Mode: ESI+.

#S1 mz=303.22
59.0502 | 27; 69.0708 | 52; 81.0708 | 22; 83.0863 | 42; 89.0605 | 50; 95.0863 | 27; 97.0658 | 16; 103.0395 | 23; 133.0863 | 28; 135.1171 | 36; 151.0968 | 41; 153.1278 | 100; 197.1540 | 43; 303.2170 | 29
Fragments with one fitting formula: 103.0395 C4H7O3+, 97.0658 C6H9O+, 95.0863 C7H11+, 89.0605 C4H9O2+, 83.0863 C6H11+, 81.0708 C6H9+, 69.0708 C5H9+, 59.0502 C3H7O+. Often a marker: 89.0605 (polyethylene glycol unit); isomers are possible. No confident formula. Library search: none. Eluted at 1.5 min.

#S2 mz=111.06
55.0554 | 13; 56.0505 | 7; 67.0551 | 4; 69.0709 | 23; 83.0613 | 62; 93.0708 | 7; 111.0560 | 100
No confident formula. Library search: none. Eluted at 2.4 min.

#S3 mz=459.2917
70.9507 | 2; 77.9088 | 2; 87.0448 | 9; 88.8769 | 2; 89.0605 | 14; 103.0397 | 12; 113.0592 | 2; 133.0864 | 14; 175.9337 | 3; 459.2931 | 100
Fragments with one fitting formula: 103.0397 C4H7O3+, 89.0605 C4H9O2+, 87.0448 C4H7O2+. Often a marker: 89.0605 (polyethylene glycol unit); isomers are possible. No confident formula. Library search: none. Eluted at 2.0 min.

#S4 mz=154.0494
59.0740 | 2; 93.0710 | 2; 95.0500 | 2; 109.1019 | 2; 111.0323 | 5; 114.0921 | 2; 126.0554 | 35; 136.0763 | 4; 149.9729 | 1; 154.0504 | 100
No confident formula. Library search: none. Eluted at 1.7 min.

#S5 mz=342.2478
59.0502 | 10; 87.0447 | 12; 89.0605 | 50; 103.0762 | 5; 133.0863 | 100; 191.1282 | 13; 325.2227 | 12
Fragments with one fitting formula: 89.0605 C4H9O2+, 87.0447 C4H7O2+, 59.0502 C3H7O+. Often a marker: 89.0605 (polyethylene glycol unit); isomers are possible. No confident formula. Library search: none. Eluted at 1.5 min.

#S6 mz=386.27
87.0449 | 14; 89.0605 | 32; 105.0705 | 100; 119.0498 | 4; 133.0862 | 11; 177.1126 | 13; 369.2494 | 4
Fragments with one fitting formula: 105.0705 C8H9+, 89.0605 C4H9O2+, 87.0449 C4H7O2+. Often a marker: 89.0605 (polyethylene glycol unit); isomers are possible. No confident formula. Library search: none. Eluted at 1.5 min.

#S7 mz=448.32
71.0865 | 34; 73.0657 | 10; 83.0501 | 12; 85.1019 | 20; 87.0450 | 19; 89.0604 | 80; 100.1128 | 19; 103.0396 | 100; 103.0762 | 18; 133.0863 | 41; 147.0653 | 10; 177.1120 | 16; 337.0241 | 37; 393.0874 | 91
Fragments with one fitting formula: 103.0762 C5H11O2+, 103.0396 C4H7O3+, 100.1128 C6H14N+, 89.0604 C4H9O2+, 87.0450 C4H7O2+, 85.1019 C6H13+, 83.0501 C5H7O+, 73.0657 C4H9O+, 71.0865 C5H11+. Often a marker: 89.0604 (polyethylene glycol unit); isomers are possible. No confident formula. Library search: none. Eluted at 2.0 min.

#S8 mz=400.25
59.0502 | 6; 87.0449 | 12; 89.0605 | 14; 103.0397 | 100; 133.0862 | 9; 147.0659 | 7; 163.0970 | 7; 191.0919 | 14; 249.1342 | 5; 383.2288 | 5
Fragments with one fitting formula: 103.0397 C4H7O3+, 89.0605 C4H9O2+, 87.0449 C4H7O2+, 59.0502 C3H7O+. No confident formula. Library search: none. Eluted at 2.5 min.

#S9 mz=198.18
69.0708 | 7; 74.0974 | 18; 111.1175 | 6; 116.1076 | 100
No confident formula. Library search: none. Eluted at 2.4 min.

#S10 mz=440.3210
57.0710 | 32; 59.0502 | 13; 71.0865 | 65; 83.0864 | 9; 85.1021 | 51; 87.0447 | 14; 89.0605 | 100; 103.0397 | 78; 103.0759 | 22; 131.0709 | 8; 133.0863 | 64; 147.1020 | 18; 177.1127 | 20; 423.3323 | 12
Fragments with one fitting formula: 131.0709 C6H11O3+, 103.0397 C4H7O3+, 89.0605 C4H9O2+, 87.0447 C4H7O2+, 85.1021 C6H13+, 83.0864 C6H11+, 71.0865 C5H11+, 59.0502 C3H7O+, 57.0710 C4H9+. Often a marker: 89.0605 (polyethylene glycol unit); isomers are possible. No confident formula. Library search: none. Eluted at 2.0 min.

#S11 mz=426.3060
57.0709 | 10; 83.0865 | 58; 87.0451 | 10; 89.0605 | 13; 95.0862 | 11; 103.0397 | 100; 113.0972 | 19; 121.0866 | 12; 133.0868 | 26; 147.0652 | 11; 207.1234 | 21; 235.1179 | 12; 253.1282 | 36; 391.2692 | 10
Fragments with one fitting formula: 133.0868 C6H13O3+, 121.0866 C5H13O3+, 113.0972 C7H13O+, 103.0397 C4H7O3+, 95.0862 C7H11+, 89.0605 C4H9O2+, 87.0451 C4H7O2+, 83.0865 C6H11+, 57.0709 C4H9+. Often a marker: 133.0868 (polyethylene glycol unit); isomers are possible. No confident formula. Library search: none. Eluted at 2.3 min.

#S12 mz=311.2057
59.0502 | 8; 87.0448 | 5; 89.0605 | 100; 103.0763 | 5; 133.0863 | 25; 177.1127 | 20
Fragments with one fitting formula: 89.0605 C4H9O2+, 59.0502 C3H7O+. Often a marker: 89.0605 (polyethylene glycol unit); isomers are possible. No confident formula. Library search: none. Eluted at 1.5 min.

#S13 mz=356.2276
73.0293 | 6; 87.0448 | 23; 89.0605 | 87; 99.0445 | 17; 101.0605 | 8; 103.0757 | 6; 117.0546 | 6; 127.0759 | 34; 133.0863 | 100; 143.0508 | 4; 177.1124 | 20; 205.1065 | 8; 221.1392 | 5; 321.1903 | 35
Fragments with one fitting formula: 117.0546 C5H9O3+, 101.0605 C5H9O2+, 89.0605 C4H9O2+, 87.0448 C4H7O2+, 73.0293 C3H5O2+. Often a marker: 89.0605 (polyethylene glycol unit); isomers are possible. No confident formula. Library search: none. Eluted at 2.2 min.

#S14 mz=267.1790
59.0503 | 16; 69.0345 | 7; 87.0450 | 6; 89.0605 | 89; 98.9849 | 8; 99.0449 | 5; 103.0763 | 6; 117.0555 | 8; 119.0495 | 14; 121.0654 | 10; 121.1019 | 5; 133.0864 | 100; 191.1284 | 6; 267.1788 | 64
Fragments with one fitting formula: 89.0605 C4H9O2+, 69.0345 C4H5O+, 59.0503 C3H7O+. Often a marker: 89.0605 (polyethylene glycol unit); isomers are possible. No confident formula. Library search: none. Eluted at 1.5 min.

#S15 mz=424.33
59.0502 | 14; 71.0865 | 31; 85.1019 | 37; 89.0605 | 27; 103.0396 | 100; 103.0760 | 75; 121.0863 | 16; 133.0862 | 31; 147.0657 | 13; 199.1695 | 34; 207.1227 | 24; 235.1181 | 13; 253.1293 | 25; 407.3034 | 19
Fragments with one fitting formula: 121.0863 C5H13O3+, 103.0760 C5H11O2+, 103.0396 C4H7O3+, 89.0605 C4H9O2+, 85.1019 C6H13+, 71.0865 C5H11+, 59.0502 C3H7O+. Often a marker: 89.0605 (polyethylene glycol unit); isomers are possible. No confident formula. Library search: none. Eluted at 2.0 min.

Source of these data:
Sample origin: Mycobacterium_sp
Mass spectrometer: Q Exactive
Preparation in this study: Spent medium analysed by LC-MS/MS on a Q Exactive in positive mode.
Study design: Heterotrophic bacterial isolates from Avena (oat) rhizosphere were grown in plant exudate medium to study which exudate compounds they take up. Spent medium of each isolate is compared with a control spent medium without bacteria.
Material: spent medium
Strain: URHB0044
Method: Q Exactive, positive mode, LC-MS/MS
Treatment: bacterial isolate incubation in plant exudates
Data set: Avena isolates exudates uptake
